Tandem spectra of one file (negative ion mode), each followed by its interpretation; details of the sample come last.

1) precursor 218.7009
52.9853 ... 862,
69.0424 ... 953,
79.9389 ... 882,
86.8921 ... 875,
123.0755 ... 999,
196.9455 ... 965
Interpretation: Reads as inorganic or metal-containing ion. Elutes at 870 s. CE 35.

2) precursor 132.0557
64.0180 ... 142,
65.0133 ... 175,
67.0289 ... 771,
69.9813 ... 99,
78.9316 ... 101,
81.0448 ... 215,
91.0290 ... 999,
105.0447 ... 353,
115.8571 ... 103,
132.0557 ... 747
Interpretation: Neutral losses: HCN to 105.0447. Ranked ion formulas (unconfirmed): C7H6N3- (score 0.86, explains 75%). If right, neutral C7H7N3, [M-H]-. If C7H6N3-: fragments: 105.0447 C6H5N2-, 91.0290 C5H3N2-, 67.0289 C3H3N2-, 65.0133 C3HN2-, 64.0180 C4H2N-. Elutes at 872 s. CE 35.

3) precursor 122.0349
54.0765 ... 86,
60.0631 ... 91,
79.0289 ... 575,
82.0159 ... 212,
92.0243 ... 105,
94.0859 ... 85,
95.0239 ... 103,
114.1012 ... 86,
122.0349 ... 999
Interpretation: Neutral losses: HCN to 95.0239, CH2O to 92.0243, HNCO to 79.0289. Elutes at 1122 s. CE 35.

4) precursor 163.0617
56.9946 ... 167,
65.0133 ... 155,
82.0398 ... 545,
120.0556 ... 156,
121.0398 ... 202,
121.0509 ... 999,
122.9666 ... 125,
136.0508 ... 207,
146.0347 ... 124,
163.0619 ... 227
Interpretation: Best ion formula, uncertain: C7H7N4O-. The call may need more than this one scan. Elutes at 1122 s. CE 35.
Annotated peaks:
65.0133: C3HN2- (loss of C4H6N2O)
82.0398: C3H4N3- (loss of C4H3NO)
120.0556: C6H6N3- (loss of HNCO)
121.0398: C6H5N2O- (loss of CH2N2)
121.0509: C5H5N4- (loss of C2H2O)
136.0508: C6H6N3O- (loss of HCN)
146.0347: C7H4N3O- (loss of NH3)
163.0619: precursor
Structure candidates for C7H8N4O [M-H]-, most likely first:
2,5-dimethyl-1H-[1,2,4]triazolo[1,5-a]pyrimidin-7-one, Cc1cc(=O)n2[nH]c(C)nc2n1 0.07
N-(4-cyano-1-methylpyrazol-5-yl)acetamide, CC(=O)Nc1c(C#N)cnn1C 0.03
none of these 0.90

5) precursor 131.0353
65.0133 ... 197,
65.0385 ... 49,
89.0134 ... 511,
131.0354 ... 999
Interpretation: Best ion formula, uncertain: C6H3N4-. Elutes at 1037 s. CE 35.
Annotated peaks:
65.0133: C3HN2- (loss of C3H2N2)
131.0354: precursor

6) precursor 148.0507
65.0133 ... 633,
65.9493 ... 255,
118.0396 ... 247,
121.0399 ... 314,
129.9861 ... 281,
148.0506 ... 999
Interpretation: Likely formula C7H7N3O ([M-H]-, ion C7H6N3O-). Elutes at 1122 s. CE 35.
Annotated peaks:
65.0133: C3HN2- (loss of C4H5NO)
118.0396: C6H4N3- (loss of CH2O)
121.0399: C6H5N2O- (loss of HCN)
148.0506: precursor
Structure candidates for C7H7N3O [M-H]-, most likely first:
5-amino-2-prop-1-en-2-yl-1,3-oxazole-4-carbonitrile, C=C(C)c1nc(C#N)c(N)o1 0.14
5,8-dihydro-3H-pyrido[2,3-d]pyrimidin-4-one, O=c1[nH]cnc2c1CC=CN2 0.06
none of these 0.80

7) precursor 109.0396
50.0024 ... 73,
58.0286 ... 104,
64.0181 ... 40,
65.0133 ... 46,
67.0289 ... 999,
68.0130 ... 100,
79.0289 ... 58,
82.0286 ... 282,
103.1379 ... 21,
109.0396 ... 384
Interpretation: Neutral losses: HCN to 82.0286, C2H2O to 67.0289. Elutes at 1131 s. CE 35.

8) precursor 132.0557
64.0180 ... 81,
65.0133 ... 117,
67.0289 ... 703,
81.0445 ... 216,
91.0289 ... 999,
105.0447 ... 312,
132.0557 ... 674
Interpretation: Neutral losses: HCN to 105.0447. Ranked ion formulas (unconfirmed): C7H6N3- (score 0.86, explains 100%). If right, neutral C7H7N3, [M-H]-. If C7H6N3-: peaks explained: 105.0447 C6H5N2-, 91.0289 C5H3N2-, 67.0289 C3H3N2-, 65.0133 C3HN2-, 64.0180 C4H2N-. Elutes at 1131 s. CE 35.

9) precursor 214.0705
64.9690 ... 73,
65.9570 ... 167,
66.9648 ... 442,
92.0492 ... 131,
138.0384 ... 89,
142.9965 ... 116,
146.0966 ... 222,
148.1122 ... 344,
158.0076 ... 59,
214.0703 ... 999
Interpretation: Neutral losses: C4H8 to 158.0076. Elutes at 1182 s. CE 35.

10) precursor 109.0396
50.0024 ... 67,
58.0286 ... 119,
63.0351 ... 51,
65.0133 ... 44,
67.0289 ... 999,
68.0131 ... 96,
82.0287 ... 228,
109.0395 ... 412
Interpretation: Neutral losses: HCN to 82.0287, C2H2O to 67.0289. Elutes at 966 s. CE 35.

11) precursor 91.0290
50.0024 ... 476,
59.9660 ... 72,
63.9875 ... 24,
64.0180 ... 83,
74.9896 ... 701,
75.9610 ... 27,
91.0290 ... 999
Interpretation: Not annotated. The spectrum may be mixed. Elutes at 1193 s. CE 35.

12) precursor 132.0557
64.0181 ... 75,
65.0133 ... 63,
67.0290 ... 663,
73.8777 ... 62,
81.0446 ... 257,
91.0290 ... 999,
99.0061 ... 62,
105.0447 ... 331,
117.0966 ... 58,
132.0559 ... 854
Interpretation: Best ion formula, uncertain: C7H6N3-. The call may need more than this one scan. Elutes at 1067 s. CE 35.
Annotated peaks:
64.0181: C4H2N- (loss of C3H4N2)
65.0133: C3HN2- (loss of C4H5N)
67.0290: C3H3N2- (loss of C4H3N)
91.0290: C5H3N2- (loss of C2H3N)
105.0447: C6H5N2- (loss of HCN)
132.0559: precursor

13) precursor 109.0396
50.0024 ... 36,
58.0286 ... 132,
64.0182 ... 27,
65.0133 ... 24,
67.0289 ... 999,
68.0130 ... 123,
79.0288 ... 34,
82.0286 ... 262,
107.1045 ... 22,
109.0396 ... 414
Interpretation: Neutral losses: HCN to 82.0286, C2H2O to 67.0289. Elutes at 1091 s. CE 35.

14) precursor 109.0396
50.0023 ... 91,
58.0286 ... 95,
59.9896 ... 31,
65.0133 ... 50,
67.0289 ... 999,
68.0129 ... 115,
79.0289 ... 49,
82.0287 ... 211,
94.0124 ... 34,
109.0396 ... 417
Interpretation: Neutral losses: HCN to 82.0287, C2H2O to 67.0289. Elutes at 922 s. CE 35.

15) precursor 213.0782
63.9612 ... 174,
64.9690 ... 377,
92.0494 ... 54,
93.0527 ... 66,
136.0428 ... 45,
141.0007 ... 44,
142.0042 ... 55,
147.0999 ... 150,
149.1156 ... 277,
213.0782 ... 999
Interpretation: Unknown. Elutes at 966 s. CE 35.

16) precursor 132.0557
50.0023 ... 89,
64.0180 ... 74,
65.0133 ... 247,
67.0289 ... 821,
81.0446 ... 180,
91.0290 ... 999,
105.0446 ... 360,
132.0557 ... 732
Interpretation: Neutral losses: HCN to 105.0446. Ranked ion formulas (unconfirmed): C7H6N3- (score 0.90, explains 86%). If right, neutral C7H7N3, [M-H]-. If C7H6N3-: fragment formulas: 105.0446 C6H5N2-, 91.0290 C5H3N2-, 67.0289 C3H3N2-, 65.0133 C3HN2-, 64.0180 C4H2N-, 50.0023 C3N-. Elutes at 1089 s. CE 35.

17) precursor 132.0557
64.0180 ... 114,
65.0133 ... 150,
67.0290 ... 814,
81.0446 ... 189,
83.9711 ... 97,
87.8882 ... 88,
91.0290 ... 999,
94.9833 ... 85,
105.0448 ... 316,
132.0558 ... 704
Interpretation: Neutral losses: HCN to 105.0448. Ranked ion formulas (unconfirmed): C7H6N3- (score 0.86, explains 73%). If right, neutral C7H7N3, [M-H]-. If C7H6N3-: main product ions: 105.0448 C6H5N2-, 91.0290 C5H3N2-, 67.0290 C3H3N2-, 65.0133 C3HN2-, 64.0180 C4H2N-. Elutes at 948 s. CE 35.

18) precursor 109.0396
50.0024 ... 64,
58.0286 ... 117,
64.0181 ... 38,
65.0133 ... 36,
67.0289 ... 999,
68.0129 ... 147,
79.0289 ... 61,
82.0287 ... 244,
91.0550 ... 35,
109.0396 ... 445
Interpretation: Neutral losses: HCN to 82.0287, C2H2O to 67.0289. Elutes at 1173 s. CE 35.

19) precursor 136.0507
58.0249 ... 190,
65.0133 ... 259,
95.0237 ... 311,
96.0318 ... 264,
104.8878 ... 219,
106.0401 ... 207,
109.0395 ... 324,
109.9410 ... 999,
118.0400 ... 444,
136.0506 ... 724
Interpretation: Neutral losses: H2O to 118.0400, HCN to 109.0395, CH2O to 106.0401. Elutes at 1095 s. CE 35.

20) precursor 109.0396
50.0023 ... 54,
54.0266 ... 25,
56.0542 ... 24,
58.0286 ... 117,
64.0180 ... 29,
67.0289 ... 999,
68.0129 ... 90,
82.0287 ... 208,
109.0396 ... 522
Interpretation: Neutral losses: HCN to 82.0287, C2H2O to 67.0289. Elutes at 1050 s. CE 35.

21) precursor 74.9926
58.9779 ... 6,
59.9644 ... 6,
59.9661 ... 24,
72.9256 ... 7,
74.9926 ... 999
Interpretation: Reads as inorganic or metal-containing ion. Elutes at 1039 s. CE 35.

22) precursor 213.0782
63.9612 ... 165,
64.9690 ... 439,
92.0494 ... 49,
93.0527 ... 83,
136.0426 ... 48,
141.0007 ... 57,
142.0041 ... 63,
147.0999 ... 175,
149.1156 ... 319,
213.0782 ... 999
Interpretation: No confident match or formula. Elutes at 1041 s. CE 35.

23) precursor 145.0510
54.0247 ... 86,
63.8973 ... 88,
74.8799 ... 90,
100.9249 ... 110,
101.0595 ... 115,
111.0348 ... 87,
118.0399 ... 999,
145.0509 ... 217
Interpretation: Neutral losses: HCN to 118.0399. Ranked ion formulas (unconfirmed): C7H5N4- (score 0.64, explains 35%). If right, neutral C7H6N4, [M-H]-. Elutes at 1170 s. CE 35.

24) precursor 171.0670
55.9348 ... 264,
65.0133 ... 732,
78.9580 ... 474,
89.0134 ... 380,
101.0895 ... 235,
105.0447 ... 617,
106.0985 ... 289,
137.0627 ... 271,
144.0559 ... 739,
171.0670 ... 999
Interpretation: Best ion formula, uncertain: C9H7N4-. The call may need more than this one scan. Elutes at 863 s. CE 35.
Annotated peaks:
65.0133: C3HN2- (loss of C6H6N2)
105.0447: C6H5N2- (loss of C3H2N2)
144.0559: C8H6N3- (loss of HCN)
171.0670: precursor
Structure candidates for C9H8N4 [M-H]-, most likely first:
2-(2-phenylhydrazinyl)propanedinitrile, N#CC(C#N)NNc1ccccc1 0.14
CC(CC(C#N)C#N)C(C#N)C#N (in silico) 0.05
2-ethylpropane-1,1,3,3-tetracarbonitrile, CCC(C(C#N)C#N)C(C#N)C#N 0.04
none of these 0.77

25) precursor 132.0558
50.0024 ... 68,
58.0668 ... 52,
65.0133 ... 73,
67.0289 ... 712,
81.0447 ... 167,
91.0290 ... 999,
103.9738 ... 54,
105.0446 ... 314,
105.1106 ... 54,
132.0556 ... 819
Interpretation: Best ion formula, uncertain: C7H6N3-. The call may need more than this one scan. Elutes at 1006 s. CE 35.
Annotated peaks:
50.0024: C3N- (loss of C4H6N2)
65.0133: C3HN2- (loss of C4H5N)
67.0289: C3H3N2- (loss of C4H3N)
91.0290: C5H3N2- (loss of C2H3N)
105.0446: C6H5N2- (loss of HCN)
132.0556: precursor

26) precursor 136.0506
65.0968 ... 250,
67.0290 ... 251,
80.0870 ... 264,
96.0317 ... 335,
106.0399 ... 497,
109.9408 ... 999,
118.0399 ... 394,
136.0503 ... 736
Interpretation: Neutral losses: H2O to 118.0399, CH2O to 106.0399. Elutes at 1186 s. CE 35.

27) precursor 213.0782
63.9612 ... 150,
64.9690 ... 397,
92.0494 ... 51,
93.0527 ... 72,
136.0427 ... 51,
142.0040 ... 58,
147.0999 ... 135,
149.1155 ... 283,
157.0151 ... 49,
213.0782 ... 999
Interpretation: Neutral losses: C4H8 to 157.0151. Elutes at 917 s. CE 35.

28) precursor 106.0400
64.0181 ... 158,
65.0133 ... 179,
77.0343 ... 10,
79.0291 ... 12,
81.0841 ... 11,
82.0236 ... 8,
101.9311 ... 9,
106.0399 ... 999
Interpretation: Unknown. Elutes at 1028 s. CE 35.

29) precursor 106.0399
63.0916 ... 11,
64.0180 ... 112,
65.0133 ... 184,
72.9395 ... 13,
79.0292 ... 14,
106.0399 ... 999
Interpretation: No annotation. Elutes at 968 s. CE 35.

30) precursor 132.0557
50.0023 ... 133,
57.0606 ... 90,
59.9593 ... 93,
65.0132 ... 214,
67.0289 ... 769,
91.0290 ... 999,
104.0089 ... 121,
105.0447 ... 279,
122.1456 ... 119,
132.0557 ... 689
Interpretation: Neutral losses: HCN to 105.0447. Ranked ion formulas (unconfirmed): C7H6N3- (score 0.51, explains 53%). If right, neutral C7H7N3, [M-H]-. If C7H6N3-: fragment formulas: 105.0447 C6H5N2-, 91.0290 C5H3N2-, 67.0289 C3H3N2-, 65.0132 C3HN2-, 50.0023 C3N-. Elutes at 900 s. CE 35.

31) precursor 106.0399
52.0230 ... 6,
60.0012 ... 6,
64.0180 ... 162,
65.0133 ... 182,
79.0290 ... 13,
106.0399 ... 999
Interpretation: No confident match or formula. Elutes at 1089 s. CE 35.

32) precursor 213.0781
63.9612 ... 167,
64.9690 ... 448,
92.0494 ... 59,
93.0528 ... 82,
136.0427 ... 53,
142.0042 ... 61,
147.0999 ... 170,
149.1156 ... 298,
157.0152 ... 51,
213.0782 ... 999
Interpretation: Neutral losses: C4H8 to 157.0152. Elutes at 1162 s. CE 35.

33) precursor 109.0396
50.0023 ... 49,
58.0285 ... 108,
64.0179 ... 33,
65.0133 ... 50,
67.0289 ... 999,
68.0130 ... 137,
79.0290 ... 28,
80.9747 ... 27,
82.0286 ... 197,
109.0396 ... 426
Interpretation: Neutral losses: HCN to 82.0286, C2H2O to 67.0289. Elutes at 1009 s. CE 35.

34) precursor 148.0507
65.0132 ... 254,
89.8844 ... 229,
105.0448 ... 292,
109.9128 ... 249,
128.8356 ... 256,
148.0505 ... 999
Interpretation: Likely formula C7H7N3O ([M-H]-, ion C7H6N3O-). Elutes at 1067 s. CE 35.

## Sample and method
MS platform: Thermo Scientific Q Exactive
This injection: run type: pooled QC; dilution factor: 1; lc column type: HILIC; Pooled; has internal standards: FALSE; ms instrument: QE HF Orbitrap
Study: Glycine betaine uptake and metabolism in marine microbial communities
Repository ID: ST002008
